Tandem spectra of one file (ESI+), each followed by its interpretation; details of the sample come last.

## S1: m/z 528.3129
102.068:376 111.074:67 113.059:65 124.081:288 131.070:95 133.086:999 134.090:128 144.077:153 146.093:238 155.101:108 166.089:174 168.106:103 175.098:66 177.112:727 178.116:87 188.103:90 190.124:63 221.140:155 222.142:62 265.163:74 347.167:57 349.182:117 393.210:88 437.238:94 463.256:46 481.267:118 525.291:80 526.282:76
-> C22H46N3O11+; most likely C22H45N3O11 as [M+H]+. No structure assigned. RT = 324 s.
Peak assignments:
  437.238 C20H37O10+ (loss of C2H9N3O)
  393.210 C18H33O9+
  349.182 C16H29O8+
  347.167 C11H27N2O10+
  265.163 C12H25O6+
  188.103 C7H14N3O3+
  177.112 C8H17O4+
  133.086 C6H13O3+
  131.070 C6H11O3+
  113.059 C6H9O2+
Candidates, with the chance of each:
  [N-]=[N+]=NCCOCCOCCOCCOCCOCCOCCOCCOCCOCCOCCO as [M+H]+: 0.42
  [N-]=[N+]=C1COCCOCCOCCOCCOCCOCCOCCOCCOCCOCCO1 as [M+NH4]+ (in silico): 0.06
  other: 0.52

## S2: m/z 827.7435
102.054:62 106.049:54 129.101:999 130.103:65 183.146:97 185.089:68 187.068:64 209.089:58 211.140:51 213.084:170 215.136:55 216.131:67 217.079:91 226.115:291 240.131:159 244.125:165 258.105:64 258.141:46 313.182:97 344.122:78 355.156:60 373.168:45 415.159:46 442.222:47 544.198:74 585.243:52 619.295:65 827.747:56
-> Low-mass fragments fit 106.049 C3H8NO3+, 102.054 C4H8NO2+. RT = 218 s

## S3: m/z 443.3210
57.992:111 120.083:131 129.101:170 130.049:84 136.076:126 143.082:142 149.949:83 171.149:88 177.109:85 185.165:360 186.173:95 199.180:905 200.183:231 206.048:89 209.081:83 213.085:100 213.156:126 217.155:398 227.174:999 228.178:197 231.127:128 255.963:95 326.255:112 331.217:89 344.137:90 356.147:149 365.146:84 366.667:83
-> Best ion formula, uncertain: C22H43N4O5+. RT = 260 s.
Peak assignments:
  227.174 C12H23N2O2+
  217.155 C10H21N2O3+
  213.085 C9H13N2O4+
  199.180 C11H23N2O+
  185.165 C10H21N2O+
  171.149 C9H19N2O+
  143.082 C6H11N2O2+
  136.076 C8H10NO+
  130.049 C5H8NO3+
  129.101 C6H13N2O+
  57.992 CNO2+
Candidates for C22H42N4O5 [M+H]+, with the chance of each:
  CCC(C)C(N)C(=O)NC(C(=O)NC(C(=O)NC(C(=O)O)C(C)C)C(C)C)C(C)CC: 0.21
  other: 0.79

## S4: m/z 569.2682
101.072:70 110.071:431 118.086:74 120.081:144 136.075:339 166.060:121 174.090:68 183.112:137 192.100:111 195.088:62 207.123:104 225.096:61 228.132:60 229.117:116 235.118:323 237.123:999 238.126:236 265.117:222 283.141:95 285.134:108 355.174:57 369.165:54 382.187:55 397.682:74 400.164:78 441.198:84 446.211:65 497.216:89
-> Low-mass fragments fit 120.081 C8H10N+, 118.086 C5H12NO2+, 101.072 C4H9N2O+. RT = 269 s

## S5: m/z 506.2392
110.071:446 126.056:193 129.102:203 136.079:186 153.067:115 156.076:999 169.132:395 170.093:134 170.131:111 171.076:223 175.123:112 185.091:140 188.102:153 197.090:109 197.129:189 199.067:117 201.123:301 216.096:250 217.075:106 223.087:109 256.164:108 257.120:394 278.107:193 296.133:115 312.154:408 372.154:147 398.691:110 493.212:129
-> Unassigned. RT = 174 s

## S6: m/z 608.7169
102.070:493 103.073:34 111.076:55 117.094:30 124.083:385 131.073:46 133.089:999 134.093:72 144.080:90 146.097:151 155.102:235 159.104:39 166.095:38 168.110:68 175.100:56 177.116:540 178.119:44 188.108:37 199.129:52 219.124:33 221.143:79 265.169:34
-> Low-mass fragments fit 146.097 C10H12N+, 144.080 C10H10N+. RT = 336 s

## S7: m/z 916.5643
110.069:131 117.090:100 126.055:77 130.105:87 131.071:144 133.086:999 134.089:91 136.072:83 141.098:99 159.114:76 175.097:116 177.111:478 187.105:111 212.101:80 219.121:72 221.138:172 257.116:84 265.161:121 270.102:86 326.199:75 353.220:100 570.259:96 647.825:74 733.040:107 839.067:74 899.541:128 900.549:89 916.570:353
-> [M+NH4]+ of C40H82O21, probably OCCOCCOCCOCCOCCOCCOCCOCCOCCOCCOCCOCCOCCOCCOCCOCCOCCOCCOCCOCCO. RT = 277 s.
Peak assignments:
  916.570 C40H86NO21+ (precursor)
  899.541 C40H83O21+ (loss of NH3)
  570.259 C20H44NO17+
  257.116 C16H17O3+
  221.138 C10H21O5+ from *CCOCCOCCOCCOCCO
  219.121 C10H19O5+
  177.111 C8H17O4+ from *CCOCCOCCOCCO
  175.097 C8H15O4+
  133.086 C6H13O3+ from *CCOCCOCCO
  131.071 C6H11O3+
  117.090 C6H13O2+
Candidates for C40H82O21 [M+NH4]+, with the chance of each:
  OCCOCCOCCOCCOCCOCCOCCOCCOCCOCCOCCOCCOCCOCCOCCOCCOCCOCCOCCOCCO: 0.73
  other: 0.27

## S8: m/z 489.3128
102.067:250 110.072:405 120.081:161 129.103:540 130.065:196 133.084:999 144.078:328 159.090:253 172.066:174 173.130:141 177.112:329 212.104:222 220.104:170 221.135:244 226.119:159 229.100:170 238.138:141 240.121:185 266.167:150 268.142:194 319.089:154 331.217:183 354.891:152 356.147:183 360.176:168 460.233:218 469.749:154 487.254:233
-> Low-mass fragments fit 130.065 C9H8N+, 120.081 C8H10N+. Possible markers: 130.065 (indole methylene), 120.081 (phenylalanine immonium). RT = 283 s

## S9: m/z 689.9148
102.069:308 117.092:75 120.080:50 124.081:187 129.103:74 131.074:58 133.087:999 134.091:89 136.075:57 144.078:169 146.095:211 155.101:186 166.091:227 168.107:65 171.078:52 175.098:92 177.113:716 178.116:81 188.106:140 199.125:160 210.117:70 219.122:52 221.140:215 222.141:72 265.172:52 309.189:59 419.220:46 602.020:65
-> Low-mass fragments fit 129.103 C6H13N2O+, 117.092 C6H13O2+. RT = 312 s

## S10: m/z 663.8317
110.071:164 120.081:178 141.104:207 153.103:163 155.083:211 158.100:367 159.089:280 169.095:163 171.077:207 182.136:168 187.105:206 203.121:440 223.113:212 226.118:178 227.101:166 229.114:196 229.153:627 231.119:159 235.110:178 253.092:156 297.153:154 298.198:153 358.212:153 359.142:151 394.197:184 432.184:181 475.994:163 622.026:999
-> Low-mass fragments fit 153.103 C8H13N2O+, 120.081 C8H10N+. Possible markers: 120.081 (phenylalanine immonium). RT = 254 s

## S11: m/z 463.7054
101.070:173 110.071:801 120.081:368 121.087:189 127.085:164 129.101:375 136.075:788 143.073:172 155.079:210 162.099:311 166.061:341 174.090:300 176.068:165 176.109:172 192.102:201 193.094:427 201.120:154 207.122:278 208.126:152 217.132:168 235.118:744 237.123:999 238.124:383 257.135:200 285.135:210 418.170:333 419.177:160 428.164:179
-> Low-mass fragments fit 120.081 C8H10N+, 101.070 C4H9N2O+. Possible markers: 120.081 (phenylalanine immonium). RT = 254 s

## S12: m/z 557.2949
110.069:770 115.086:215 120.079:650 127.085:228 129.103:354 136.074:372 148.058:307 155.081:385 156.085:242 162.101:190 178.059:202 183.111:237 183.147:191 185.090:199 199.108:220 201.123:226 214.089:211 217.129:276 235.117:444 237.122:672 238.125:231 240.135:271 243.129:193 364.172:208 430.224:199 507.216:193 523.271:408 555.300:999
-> Low-mass fragments fit 129.103 C6H13N2O+, 115.086 C5H11N2O+. RT = 224 s

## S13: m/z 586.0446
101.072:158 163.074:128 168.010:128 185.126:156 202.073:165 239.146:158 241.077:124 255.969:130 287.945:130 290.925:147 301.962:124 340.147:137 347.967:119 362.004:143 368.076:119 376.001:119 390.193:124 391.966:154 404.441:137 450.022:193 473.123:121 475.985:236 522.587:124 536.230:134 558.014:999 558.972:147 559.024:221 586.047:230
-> Tentative formulas, best first: C15H23N3NaO16P2+ 0.10. Neutral losses: C2H4 to 558.014. RT = 125 s

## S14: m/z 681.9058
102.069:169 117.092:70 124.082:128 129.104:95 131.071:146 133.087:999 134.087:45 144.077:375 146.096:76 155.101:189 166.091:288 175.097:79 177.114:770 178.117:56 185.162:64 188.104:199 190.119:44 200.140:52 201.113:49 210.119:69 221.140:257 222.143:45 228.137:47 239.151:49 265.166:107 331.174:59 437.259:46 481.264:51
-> Low-mass fragments fit 146.096 C10H12N+, 117.092 C6H13O2+. RT = 311 s

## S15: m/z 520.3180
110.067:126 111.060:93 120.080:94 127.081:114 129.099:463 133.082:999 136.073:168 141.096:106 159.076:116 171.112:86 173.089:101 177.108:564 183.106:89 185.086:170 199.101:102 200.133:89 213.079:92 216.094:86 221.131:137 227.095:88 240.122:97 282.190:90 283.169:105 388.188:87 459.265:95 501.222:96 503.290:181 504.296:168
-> Neutral losses: NH3 to 503.290. RT = 217 s

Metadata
Species: Homo sapiens
Mass spectrometer: maXis
Study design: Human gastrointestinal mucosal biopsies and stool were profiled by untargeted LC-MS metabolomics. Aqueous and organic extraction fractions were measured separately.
Material: gastrointestinal mucosal biopsy or stool
Method: aqueous extract, maXis
Project: Human dataset
